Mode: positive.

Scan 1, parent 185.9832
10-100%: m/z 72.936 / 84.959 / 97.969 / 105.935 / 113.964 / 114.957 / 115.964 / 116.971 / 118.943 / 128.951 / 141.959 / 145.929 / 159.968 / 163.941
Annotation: Reads as inorganic or metal-containing ion. (p = 0.80). Retention 13.6 min.

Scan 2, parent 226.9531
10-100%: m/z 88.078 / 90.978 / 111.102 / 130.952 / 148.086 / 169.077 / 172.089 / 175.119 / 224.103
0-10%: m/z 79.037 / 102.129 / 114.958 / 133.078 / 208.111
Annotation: Reads as salt cluster ion (C3HO4F3Na3+). A better scan would help confirm this. (p = 0.88). Retention 12.1 min.

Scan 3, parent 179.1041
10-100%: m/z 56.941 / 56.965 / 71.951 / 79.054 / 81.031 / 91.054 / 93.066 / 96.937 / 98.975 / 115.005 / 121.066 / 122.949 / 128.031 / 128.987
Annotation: Unassigned. Retention 6.9 min.

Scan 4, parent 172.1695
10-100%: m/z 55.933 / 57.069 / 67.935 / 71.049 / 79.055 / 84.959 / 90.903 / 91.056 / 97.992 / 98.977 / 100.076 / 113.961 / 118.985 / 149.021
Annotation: Tentative composition C10H22NO+. Some main peaks are unassigned, so the spectrum may be mixed. Retention 7.1 min.

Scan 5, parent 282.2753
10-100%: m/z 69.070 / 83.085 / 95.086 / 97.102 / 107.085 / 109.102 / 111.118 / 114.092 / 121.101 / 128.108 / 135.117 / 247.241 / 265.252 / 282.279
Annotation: Small ions: 69.070 C5H9+. Retention 12.5 min.

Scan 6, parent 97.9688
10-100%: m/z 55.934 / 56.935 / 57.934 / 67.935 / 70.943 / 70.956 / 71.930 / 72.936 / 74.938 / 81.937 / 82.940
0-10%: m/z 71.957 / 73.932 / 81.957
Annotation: Reads as inorganic or metal-containing ion. (p = 0.80). Retention 13.2 min.

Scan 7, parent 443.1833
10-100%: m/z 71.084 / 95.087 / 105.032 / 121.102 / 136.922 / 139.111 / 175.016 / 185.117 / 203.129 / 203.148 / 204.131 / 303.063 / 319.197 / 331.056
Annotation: Small ions: 121.102 C9H13+, 71.084 C5H11+. Retention 8.5 min.

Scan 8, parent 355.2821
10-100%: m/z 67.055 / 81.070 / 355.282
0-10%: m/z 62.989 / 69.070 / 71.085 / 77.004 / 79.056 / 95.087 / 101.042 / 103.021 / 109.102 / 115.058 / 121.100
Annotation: Small ions: 109.102 C8H13+, 81.070 C6H9+, 71.085 C5H11+, 69.070 C5H9+, 67.055 C5H7+. Retention 9.9 min.

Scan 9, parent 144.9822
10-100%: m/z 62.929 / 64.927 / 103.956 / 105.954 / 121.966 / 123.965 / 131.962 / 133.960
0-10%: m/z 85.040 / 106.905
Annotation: Reads as inorganic or metal-containing ion. (p = 0.80). Retention 13.0 min.

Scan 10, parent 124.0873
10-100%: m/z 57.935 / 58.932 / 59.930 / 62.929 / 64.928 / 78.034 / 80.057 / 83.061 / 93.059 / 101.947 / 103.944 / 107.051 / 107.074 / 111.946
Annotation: Tentative composition C6H10N3+. This spectrum alone may not be enough to confirm it. Some main peaks are unassigned, so the spectrum may be mixed. Retention 10.2 min.

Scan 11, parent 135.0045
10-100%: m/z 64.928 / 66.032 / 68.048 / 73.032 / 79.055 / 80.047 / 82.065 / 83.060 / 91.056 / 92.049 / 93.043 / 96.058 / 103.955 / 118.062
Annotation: Not annotated. Retention 12.2 min.

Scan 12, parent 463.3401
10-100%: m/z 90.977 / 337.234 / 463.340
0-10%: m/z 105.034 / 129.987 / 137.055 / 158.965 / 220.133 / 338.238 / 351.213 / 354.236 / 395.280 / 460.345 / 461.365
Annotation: No annotation. Retention 10.8 min.

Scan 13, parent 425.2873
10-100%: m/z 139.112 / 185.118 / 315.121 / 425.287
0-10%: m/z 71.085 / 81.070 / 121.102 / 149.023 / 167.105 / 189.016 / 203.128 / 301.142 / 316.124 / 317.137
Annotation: Small ions: 121.102 C9H13+, 81.070 C6H9+, 71.085 C5H11+. Retention 10.5 min.

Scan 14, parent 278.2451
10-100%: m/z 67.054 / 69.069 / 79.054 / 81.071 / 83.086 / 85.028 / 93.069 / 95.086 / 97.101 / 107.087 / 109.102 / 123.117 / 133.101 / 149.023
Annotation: [M+Na]+ of C16H33NO; a weak lead is Palmitamide, CCCCCCCCCCCCCCCC(N)=O or something close to it. This ion alone may not settle the call. (p = 0.69). Retention 10.3 min.
Peak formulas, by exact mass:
- 67.054 C5H7+
- 69.069 C5H9+
- 79.054 C6H7+
- 81.071 C6H9+
- 83.086 C6H11+
- 93.069 C7H9+
- 95.086 C7H11+
- 97.101 C7H13+
- 107.087 C8H11+
- 123.117 C9H15+

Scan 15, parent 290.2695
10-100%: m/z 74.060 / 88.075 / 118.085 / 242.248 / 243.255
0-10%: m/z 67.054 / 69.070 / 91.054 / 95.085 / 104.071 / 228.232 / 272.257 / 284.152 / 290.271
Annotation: Tentative composition C16H36NO3+. (p = 0.50). Retention 6.6 min.
Structure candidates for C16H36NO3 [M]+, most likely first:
- dodecyl-hydroxy-bis(2-hydroxyethyl)azanium, CCCCCCCCCCCC[N+](O)(CCO)CCO: 43%
- none of these: 57%
Peak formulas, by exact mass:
- 67.054 C5H7+
- 69.070 C5H9+
- 74.060 C3H8NO+
- 88.075 C4H10NO+
- 91.054 C7H7+
- 95.085 C7H11+
- 104.071 C4H10NO2+
- 118.085 C5H12NO2+
- 228.232 C14H30NO+
- 242.248 C15H32NO+
- 272.257 C16H34NO2+
- 290.271 precursor

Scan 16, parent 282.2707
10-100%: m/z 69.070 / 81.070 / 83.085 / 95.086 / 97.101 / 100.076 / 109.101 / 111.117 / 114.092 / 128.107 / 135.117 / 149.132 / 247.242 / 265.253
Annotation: Small ions: 81.070 C6H9+, 69.070 C5H9+. Retention 10.7 min.

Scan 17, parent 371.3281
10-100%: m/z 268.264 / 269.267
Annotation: Formula candidates: C21H43N2O3+ 0.32. Retention 7.4 min.

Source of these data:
Organism: Pseudomonas psychrophila
Study design: Pseudomonas psychrophila JB418 was grown on 10% cheese curd agar and extracted with acetonitrile for LC-MS/MS. Individual biological replicates, a pooled replicate, medium controls and solvent blanks were analysed.
Sample: extract: acetonitrile; method: Bruker Impact II qTOF, 100% methanol; medium: 10% cheese curd agar; strain: JB418
Dataset: 20200311 Pseudomonas psychrophila sp JB418 MS2
